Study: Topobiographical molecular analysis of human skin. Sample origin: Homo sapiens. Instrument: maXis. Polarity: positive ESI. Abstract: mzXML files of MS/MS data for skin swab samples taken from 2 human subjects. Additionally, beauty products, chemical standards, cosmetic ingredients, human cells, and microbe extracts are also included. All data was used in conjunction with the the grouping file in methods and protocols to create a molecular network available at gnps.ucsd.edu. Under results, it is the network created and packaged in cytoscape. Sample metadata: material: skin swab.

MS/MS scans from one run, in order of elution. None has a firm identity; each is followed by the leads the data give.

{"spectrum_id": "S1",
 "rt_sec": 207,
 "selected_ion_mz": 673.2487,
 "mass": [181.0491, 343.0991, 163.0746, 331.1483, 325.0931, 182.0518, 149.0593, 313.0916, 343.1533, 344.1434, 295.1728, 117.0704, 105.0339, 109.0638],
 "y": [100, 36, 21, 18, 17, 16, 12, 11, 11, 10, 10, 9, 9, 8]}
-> C34H41O14+; most likely C34H40O14 as [M+H]+. No structure assigned. Likely class: Tannins. This scan alone may not settle the call.
Fragment ions: 343.1533: C20H23O5+; 343.0991: C15H19O9+; 325.0931: C15H17O8+; 313.0916: C14H17O8+; 295.1728: C13H27O7+; 181.0491: C9H9O4+; 163.0746: C10H11O2+; 149.0593: C9H9O2+; 117.0704: C9H9+; 109.0638: C7H9O+; 105.0339: C7H5O+

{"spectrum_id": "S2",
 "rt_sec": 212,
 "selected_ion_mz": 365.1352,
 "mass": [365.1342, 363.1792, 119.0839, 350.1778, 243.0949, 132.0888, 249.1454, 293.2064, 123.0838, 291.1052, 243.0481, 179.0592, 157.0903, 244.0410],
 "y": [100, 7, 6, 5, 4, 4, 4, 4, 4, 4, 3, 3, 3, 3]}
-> Tentative composition C20H22NaO5+. Another ion of the same compound would help confirm this.

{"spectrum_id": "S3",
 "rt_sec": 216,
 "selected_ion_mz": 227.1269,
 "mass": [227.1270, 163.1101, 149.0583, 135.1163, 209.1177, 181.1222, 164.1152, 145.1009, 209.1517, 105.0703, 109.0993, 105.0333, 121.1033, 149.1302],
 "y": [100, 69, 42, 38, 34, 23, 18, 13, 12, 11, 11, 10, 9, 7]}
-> C12H19O4+; most likely C12H18O4 as [M+H]+. No structure assigned.
Fragment ions: 227.1270: precursor; 209.1177: C12H17O3+ loss of H2O; 181.1222: C11H17O2+ loss of CH2O2; 163.1101: C11H15O+ loss of CH2O2 + H2O; 149.1302: C11H17+ loss of CH2O4; 149.0583: C9H9O2+ loss of C3H10O2; 145.1009: C11H13+ loss of CH6O4; 135.1163: C10H15+ loss of C2H4O4; 109.0993: C8H13+; 105.0703: C8H9+; 105.0333: C7H5O+

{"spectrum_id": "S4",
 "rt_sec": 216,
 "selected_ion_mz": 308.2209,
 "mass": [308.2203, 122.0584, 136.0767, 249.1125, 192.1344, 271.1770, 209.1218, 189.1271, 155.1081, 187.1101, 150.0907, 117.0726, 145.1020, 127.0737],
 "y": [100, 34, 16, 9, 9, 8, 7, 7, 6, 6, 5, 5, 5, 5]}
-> Tentative composition C18H30NO3+.

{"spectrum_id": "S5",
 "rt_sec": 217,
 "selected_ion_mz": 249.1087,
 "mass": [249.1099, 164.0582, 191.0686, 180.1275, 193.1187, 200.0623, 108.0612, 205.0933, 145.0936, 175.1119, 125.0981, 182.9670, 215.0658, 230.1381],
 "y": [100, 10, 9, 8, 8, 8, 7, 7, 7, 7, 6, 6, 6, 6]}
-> Composition C12H18NaO4+; not identified further. Another ion of the same compound would help confirm this.

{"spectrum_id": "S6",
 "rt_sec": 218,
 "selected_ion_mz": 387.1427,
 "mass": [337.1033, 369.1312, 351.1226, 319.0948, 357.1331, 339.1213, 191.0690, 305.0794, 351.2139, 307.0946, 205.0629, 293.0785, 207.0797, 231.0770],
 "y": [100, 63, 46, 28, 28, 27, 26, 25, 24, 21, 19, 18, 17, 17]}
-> C21H23O7+; most likely C21H22O7 as [M+H]+. No structure assigned. This scan alone may not settle the call.
Structure candidates for C21H22O7 [M+H]+, most likely first: 0.31 COc1cc(C2Oc3c(OC)cc(C=CC=O)cc3C2CO)cc(OC)c1O; 0.69 none of these
Fragment ions: 369.1312: C21H21O6+ loss of H2O; 357.1331: C20H21O6+ loss of CH2O; 351.1226: C21H19O5+ loss of 2 H2O; 339.1213: C20H19O5+ loss of CH4O2; 337.1033: C20H17O5+ loss of CH6O2; 319.0948: C20H15O4+ loss of CH8O3; 307.0946: C19H15O4+ loss of C2H8O3; 305.0794: C19H13O4+ loss of C2H10O3; 293.0785: C18H13O4+ loss of C3H10O3; 207.0797: C15H11O+; 205.0629: C15H9O+; 191.0690: C11H11O3+

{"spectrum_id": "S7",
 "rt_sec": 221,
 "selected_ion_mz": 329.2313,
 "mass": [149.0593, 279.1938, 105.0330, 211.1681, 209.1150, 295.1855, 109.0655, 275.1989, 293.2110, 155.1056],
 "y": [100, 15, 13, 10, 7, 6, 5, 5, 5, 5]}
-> Tentative composition C18H33O5+.
Fragment ions: 295.1855: C17H27O4+ loss of CH6O; 293.2110: C18H29O3+ loss of 2 H2O; 279.1938: C17H27O3+ loss of CH6O2; 275.1989: C18H27O2+ loss of 3 H2O; 211.1681: C13H23O2+; 155.1056: C9H15O2+; 149.0593: C9H9O2+; 109.0655: C7H9O+; 105.0330: C7H5O+

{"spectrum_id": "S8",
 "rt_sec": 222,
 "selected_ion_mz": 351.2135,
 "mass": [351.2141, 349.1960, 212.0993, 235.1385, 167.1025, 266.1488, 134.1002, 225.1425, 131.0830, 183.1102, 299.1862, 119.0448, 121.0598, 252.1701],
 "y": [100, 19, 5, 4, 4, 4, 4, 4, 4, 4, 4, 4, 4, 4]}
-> Composition C18H32NaO5+; not identified further. Another ion of the same compound would help confirm this.
